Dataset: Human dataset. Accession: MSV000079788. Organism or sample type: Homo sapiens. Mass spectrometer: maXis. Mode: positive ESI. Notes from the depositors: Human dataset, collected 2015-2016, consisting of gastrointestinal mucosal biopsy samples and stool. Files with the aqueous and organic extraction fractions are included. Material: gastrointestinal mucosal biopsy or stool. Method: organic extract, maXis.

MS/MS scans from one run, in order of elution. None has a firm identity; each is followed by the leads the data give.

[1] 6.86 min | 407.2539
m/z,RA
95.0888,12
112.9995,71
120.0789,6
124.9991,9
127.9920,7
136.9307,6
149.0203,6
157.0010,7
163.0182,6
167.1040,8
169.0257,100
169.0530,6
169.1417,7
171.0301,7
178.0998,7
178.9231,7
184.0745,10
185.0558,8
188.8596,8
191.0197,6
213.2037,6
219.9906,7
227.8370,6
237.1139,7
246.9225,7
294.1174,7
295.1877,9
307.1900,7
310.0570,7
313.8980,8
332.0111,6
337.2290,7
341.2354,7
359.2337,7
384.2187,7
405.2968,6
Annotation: Candidate ion formulas, none certain: C20H40O6P+ (55% of fragment height). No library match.

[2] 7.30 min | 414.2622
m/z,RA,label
104.0641,5,
107.0845,13,C8H11+
113.9235,5,
119.0847,100,C9H11+
120.0883,15,
129.0673,5,
131.0847,6,C10H11+
133.0656,18,
135.0805,26,C9H11O+
136.0852,5,
137.0914,8,
141.9691,5,
145.1008,6,C11H13+
153.1495,5,
159.1177,8,
160.1245,11,C12H16+•
163.0129,5,
168.0871,7,
173.0046,6,
173.0978,5,
183.0494,5,
194.0398,5,
197.0576,6,
205.1214,6,C13H17O2+
217.0492,7,C12H9O4+
227.0935,5,
235.1254,5,
249.1116,8,C14H17O4+
252.9119,8,
259.8696,5,
278.8805,6,
311.1675,6,
312.1431,6,
334.7877,6,
369.2084,17,
378.4079,5,
Annotation: Best ion formula, uncertain: C25H36NO4+. (p = 0.69)

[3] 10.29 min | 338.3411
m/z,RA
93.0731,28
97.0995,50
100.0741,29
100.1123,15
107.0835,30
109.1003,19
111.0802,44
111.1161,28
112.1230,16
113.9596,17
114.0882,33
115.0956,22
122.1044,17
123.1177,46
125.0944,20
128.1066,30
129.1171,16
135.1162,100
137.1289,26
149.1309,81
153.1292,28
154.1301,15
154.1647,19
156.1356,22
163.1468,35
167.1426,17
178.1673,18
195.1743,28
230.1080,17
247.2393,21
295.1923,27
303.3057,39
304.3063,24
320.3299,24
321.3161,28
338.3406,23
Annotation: A weak lead: FA 22:1 amide, C22H43NO, [M+H]+. Much of the strong signal is not assigned to this ion.

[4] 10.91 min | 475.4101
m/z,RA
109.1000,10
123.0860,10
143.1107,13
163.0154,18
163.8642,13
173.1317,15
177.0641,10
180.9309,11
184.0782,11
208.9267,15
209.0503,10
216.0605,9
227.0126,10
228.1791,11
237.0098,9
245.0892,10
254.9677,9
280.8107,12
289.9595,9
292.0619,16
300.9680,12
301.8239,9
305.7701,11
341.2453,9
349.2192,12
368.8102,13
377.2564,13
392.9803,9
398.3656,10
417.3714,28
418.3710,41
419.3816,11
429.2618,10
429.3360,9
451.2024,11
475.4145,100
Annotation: Fragments with one fitting formula: 173.1317 C13H17+, 109.1000 C8H13+. Formula: undetermined. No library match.

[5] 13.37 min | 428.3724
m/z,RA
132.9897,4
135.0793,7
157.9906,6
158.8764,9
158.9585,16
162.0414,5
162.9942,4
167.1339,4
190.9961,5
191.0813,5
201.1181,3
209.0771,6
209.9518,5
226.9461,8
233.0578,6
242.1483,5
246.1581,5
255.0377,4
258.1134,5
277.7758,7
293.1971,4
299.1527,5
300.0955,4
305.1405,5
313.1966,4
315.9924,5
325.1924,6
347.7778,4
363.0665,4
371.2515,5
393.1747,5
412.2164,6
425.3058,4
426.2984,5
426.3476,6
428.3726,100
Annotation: Best ion formula, uncertain: C25H50NO4+.
